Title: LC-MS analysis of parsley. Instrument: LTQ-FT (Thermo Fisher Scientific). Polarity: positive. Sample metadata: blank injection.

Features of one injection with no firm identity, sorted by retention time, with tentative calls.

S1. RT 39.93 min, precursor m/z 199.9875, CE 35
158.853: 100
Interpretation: Likely inorganic or metal-containing ion. The spectrum may be mixed.

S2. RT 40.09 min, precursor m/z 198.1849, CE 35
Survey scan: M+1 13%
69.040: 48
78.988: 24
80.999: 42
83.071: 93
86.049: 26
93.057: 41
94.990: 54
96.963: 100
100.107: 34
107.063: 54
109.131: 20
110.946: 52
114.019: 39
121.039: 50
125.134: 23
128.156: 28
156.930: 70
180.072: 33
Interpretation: Tentative composition C12H24NO+. Some main peaks are unassigned, so the spectrum may be mixed.

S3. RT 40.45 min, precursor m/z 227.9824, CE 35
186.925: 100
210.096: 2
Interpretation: Likely inorganic or metal-containing ion.

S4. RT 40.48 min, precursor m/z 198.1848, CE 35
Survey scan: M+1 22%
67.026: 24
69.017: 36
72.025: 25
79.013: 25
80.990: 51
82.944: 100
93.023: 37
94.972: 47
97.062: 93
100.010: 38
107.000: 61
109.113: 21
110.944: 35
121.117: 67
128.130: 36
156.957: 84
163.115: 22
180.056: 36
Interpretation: Tentative composition C12H24NO+. Some main peaks are unassigned, so the spectrum may be mixed.

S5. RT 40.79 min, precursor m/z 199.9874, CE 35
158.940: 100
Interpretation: Likely inorganic or metal-containing ion. The spectrum may be mixed.

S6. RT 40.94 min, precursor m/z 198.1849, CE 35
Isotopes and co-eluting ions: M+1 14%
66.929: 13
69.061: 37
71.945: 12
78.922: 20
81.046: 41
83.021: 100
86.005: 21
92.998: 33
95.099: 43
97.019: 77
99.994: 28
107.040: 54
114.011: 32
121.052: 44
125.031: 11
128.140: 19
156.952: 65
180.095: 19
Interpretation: Tentative composition C12H24NO+. Some main peaks are unassigned, so the spectrum may be mixed.

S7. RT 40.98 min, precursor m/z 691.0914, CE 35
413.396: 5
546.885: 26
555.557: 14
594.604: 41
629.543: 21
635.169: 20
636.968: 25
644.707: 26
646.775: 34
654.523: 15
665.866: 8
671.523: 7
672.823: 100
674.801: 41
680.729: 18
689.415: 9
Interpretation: Likely inorganic or metal-containing ion.

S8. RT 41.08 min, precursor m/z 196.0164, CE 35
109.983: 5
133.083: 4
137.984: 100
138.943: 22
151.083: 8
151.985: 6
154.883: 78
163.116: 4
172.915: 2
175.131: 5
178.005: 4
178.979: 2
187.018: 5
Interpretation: Likely inorganic or metal-containing ion.

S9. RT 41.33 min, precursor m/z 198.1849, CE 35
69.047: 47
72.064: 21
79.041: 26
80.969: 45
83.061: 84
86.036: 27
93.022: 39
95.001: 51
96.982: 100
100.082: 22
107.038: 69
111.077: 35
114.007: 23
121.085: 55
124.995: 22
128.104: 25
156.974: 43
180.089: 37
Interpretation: Tentative composition C12H24NO+. Some main peaks are unassigned, so the spectrum may be mixed.

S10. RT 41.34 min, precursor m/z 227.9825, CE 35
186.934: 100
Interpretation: Likely inorganic or metal-containing ion.

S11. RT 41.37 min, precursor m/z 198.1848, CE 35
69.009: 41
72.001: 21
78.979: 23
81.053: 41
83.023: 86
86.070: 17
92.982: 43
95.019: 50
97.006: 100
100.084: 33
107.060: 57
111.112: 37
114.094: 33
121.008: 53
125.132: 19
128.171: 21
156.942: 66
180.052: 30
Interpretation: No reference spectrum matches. Formula: undetermined. By mass alone: 125.132 C9H17+.

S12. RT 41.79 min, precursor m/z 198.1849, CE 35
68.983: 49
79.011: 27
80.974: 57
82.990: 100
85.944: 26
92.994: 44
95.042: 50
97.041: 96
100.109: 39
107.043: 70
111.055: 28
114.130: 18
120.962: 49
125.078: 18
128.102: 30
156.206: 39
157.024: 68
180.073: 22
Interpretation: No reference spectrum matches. Formula: undetermined.

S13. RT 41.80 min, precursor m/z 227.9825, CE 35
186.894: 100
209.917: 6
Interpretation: Likely inorganic or metal-containing ion.

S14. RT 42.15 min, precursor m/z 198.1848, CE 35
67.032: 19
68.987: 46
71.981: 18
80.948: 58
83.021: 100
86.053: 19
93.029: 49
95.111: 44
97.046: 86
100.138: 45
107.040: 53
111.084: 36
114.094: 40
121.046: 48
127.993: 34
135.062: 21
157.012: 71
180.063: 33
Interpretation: Tentative composition C12H24NO+. Some main peaks are unassigned, so the spectrum may be mixed. The spectrum may be mixed.

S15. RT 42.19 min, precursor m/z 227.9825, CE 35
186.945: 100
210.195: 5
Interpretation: Likely inorganic or metal-containing ion.
